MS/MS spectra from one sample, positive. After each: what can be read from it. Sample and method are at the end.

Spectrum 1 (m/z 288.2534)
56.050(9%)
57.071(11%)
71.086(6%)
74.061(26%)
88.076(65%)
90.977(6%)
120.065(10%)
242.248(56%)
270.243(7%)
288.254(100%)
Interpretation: C16H34NO3+; most likely C16H33NO3 as [M+H]+. No structure assigned. Likely class: Carboxylic acids and derivatives. Elutes at 472 s.
Peak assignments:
- 56.050 C3H6N+
- 57.071 C4H9+
- 71.086 C5H11+
- 74.061 C3H8NO+
- 88.076 C4H10NO+
- 120.065 C4H10NO3+ (C12H24 lost)
- 242.248 C15H32NO+ (CH2O2 lost)
- 270.243 C16H32NO2+ (H2O lost)
- 288.254 precursor
Chance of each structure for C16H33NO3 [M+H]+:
- 2-[dodecyl(2-hydroxyethyl)amino]acetic acid, CCCCCCCCCCCCN(CCO)CC(=O)O, p=25%
- something else, p=75%

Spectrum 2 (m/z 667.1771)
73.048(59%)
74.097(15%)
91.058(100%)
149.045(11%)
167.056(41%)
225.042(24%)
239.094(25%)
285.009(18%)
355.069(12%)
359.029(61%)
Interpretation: Reads as siloxane background ion. Elutes at 573 s.

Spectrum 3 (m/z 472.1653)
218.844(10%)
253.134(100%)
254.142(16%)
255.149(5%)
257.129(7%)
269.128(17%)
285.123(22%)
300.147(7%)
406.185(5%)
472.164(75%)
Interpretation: Formula: undetermined. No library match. Elutes at 487 s.

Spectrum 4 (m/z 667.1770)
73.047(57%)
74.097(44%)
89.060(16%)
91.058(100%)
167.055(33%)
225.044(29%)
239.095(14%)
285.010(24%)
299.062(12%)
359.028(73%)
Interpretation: Reads as siloxane background ion. Elutes at 450 s.

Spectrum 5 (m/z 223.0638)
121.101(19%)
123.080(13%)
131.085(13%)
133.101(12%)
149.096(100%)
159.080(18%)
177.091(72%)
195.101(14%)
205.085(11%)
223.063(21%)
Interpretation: Formula: undetermined. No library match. Elutes at 501 s.

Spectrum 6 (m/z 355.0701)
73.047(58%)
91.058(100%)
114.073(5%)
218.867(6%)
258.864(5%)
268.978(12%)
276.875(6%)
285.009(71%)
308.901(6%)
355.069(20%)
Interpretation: Reads as siloxane background ion. Elutes at 476 s.

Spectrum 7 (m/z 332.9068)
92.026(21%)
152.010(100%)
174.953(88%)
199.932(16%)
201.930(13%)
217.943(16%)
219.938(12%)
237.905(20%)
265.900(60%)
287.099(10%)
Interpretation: Reads as inorganic or metal-containing ion. Elutes at 403 s.

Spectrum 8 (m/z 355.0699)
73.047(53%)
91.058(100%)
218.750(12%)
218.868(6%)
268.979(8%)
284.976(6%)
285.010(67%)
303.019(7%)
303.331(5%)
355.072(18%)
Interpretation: Reads as siloxane background ion. Elutes at 425 s.

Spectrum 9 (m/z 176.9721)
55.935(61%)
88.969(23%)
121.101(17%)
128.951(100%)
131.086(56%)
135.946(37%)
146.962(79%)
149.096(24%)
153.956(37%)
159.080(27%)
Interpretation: Reads as inorganic or metal-containing ion. Elutes at 432 s.

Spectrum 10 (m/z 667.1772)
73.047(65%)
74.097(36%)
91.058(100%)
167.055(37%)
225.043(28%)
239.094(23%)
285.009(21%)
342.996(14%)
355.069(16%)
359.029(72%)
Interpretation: Reads as siloxane background ion. Elutes at 533 s.

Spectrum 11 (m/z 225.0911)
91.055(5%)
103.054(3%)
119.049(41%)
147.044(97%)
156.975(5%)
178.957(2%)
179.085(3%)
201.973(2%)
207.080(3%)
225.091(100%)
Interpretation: Tentatively 4-Hydroxychalcone, O=C(C=Cc1ccc(O)cc1)c1ccccc1 or a related isomer (C15H12O2, [M+H]+). Elutes at 596 s.
Peak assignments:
- 91.055 C7H7+ (C8H6O2 lost)
- 119.049 C8H7O+ (C7H6O lost)
- 147.044 C9H7O2+ (C6H6 lost)
- 225.091 precursor
Chance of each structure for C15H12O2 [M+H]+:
- 4-Hydroxychalcone, O=C(C=Cc1ccc(O)cc1)c1ccccc1, p=11%
- 3-methyl-3-phenyl-1-benzofuran-2-one, CC1(c2ccccc2)C(=O)Oc2ccccc21, p=4%
- 3-(3-hydroxyphenyl)-1-phenylprop-2-en-1-one, O=C(C=Cc1cccc(O)c1)c1ccccc1, p=3%
- something else, p=82%

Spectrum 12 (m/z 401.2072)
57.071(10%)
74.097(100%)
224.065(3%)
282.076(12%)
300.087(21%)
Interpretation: Candidate ion formulas, none certain: C22H29N2O5+ 0.54. If right, neutral C22H28N2O5, [M+H]+. If C22H29N2O5+: fragment formulas: 300.087 C16H14NO5+, 74.097 C4H12N+, 57.071 C4H9+. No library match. Elutes at 420 s.

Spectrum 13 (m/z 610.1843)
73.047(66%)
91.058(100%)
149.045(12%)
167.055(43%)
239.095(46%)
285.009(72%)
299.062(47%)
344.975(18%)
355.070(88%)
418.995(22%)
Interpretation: Reads as siloxane background ion. Elutes at 546 s.

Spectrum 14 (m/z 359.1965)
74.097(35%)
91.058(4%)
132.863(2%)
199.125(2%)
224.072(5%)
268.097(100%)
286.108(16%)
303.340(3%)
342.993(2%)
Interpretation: Candidate ion formulas, none certain: C20H27N2O4+ 0.13. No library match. Elutes at 485 s.

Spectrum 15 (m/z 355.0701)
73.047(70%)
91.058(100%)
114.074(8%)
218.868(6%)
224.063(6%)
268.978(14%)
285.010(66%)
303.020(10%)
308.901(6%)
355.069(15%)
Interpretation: Reads as siloxane background ion. Elutes at 534 s.

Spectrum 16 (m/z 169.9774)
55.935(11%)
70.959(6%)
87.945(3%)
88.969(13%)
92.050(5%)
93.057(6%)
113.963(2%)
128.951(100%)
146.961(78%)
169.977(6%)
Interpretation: Reads as inorganic or metal-containing ion. Elutes at 473 s.

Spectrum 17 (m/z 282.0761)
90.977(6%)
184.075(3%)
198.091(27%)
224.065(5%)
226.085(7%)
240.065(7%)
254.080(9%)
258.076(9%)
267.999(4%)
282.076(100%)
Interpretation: Losses from the precursor: C2H2O to 240.065. Formula: undetermined. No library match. Elutes at 422 s.

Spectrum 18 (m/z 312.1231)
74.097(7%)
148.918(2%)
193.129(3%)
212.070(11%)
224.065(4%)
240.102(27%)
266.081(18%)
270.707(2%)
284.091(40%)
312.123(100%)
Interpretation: C18H18NO4+; most likely C18H17NO4 as [M+H]+. No structure assigned. Elutes at 537 s.

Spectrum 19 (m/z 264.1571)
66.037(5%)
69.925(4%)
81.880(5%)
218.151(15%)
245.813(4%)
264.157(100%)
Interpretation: Tentative composition C13H23NNaO3+. Elutes at 477 s.

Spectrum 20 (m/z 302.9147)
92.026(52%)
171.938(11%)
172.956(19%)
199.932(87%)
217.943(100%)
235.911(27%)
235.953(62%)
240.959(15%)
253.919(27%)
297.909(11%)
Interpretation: Reads as inorganic or metal-containing ion. Elutes at 402 s.

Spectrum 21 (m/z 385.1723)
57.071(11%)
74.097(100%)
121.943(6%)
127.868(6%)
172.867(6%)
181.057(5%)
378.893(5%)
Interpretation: Candidate ion formulas, none certain: C16H25N4O7+ 0.12. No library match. Elutes at 511 s.

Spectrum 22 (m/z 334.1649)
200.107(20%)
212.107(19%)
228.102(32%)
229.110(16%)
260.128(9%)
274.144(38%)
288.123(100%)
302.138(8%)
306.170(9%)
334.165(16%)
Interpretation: C18H24NO5+; most likely C18H23NO5 as [M+H]+. No structure assigned. Elutes at 482 s.
Peak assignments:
- 200.107 C13H14NO+ (C5H10O4 lost)
- 212.107 C14H14NO+ (C4H10O4 lost)
- 228.102 C14H14NO2+ (C4H10O3 lost)
- 229.110 C14H15NO2+•
- 260.128 C15H18NO3+ (C3H6O2 lost)
- 274.144 C16H20NO3+ (C2H4O2 lost)
- 288.123 C16H18NO4+ (C2H6O lost)
- 302.138 C17H20NO4+ (CH4O lost)
- 306.170 C17H24NO4+ (CO lost)
- 334.165 precursor

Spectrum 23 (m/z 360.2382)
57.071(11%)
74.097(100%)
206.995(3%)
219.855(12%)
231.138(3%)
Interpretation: Candidate ion formulas, none certain: C18H34NO6+ 0.46. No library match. Elutes at 471 s.

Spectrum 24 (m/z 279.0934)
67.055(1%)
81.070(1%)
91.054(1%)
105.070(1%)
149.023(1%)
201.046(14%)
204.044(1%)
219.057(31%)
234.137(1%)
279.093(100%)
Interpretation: Tentative composition C18H16OP+. Elutes at 495 s.

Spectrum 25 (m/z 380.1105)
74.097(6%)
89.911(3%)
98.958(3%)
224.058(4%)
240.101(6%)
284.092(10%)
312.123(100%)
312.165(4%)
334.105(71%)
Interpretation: Tentative composition C19H19NNaO6+. Another ion of the same compound would help confirm this. Elutes at 404 s.
Peak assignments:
- 74.097 C4H12N+
- 240.101 C13H15NNaO2+ (C6H4O4 lost)
- 284.092 C16H14NO4+ (C3H5NaO2 lost)

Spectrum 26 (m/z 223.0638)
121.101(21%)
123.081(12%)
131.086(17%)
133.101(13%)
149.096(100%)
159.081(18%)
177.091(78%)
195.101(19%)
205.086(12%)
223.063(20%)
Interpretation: Formula: undetermined. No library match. Elutes at 468 s.

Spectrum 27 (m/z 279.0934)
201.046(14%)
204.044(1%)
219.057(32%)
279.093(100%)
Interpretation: Tentative composition C18H16OP+. Elutes at 593 s.

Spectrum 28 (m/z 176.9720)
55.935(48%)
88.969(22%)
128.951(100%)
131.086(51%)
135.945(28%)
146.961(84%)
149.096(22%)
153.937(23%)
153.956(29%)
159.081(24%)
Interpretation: Reads as inorganic or metal-containing ion. Elutes at 476 s.

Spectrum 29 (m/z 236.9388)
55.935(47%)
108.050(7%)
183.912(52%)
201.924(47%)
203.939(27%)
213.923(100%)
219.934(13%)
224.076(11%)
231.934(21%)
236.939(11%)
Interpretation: Reads as inorganic or metal-containing ion. Elutes at 505 s.

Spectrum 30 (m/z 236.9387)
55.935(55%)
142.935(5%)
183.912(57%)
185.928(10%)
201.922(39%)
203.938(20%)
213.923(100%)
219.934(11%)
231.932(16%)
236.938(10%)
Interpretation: Reads as inorganic or metal-containing ion. Elutes at 430 s.

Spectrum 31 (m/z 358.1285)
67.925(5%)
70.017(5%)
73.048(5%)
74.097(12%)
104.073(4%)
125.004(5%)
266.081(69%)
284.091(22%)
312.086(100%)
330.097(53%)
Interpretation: C19H20NO6+; most likely C19H19NO6 as [M+H]+. No structure assigned. Elutes at 406 s.
Peak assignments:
- 74.097 C4H12N+
- 266.081 C16H12NO3+ (C3H8O3 lost)
- 312.086 C17H14NO5+ (C2H6O lost)
Chance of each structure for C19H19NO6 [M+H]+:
- CCOC(=O)c1cn2c(cc1=O)-c1cc3c(cc1CC2)OCC(O)CO3, p=10%
- something else, p=90%

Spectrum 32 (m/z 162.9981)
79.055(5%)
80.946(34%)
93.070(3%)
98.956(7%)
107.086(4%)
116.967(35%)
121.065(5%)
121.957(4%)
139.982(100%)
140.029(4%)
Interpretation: Reads as inorganic or metal-containing ion. Elutes at 548 s.

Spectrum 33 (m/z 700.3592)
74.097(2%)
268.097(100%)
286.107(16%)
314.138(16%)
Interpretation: Candidate ion formulas, none certain: C43H49F3NO4+ 0.77; C40H50N3O8+ 0.09. If right, neutral C43H48F3NO4, [M+H]+. If C43H49F3NO4+: main product ions: 286.107 C16H16NO4+, 268.097 C16H14NO3+. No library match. Elutes at 542 s.

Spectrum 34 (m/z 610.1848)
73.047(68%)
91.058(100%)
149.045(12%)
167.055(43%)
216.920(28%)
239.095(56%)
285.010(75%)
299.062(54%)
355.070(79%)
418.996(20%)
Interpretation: Reads as siloxane background ion. Elutes at 455 s.

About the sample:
Mass spectrometer: Q Exactive
This injection: method: LC-MS/MS positive mode, Q Exactive; run type: pooled QC
Data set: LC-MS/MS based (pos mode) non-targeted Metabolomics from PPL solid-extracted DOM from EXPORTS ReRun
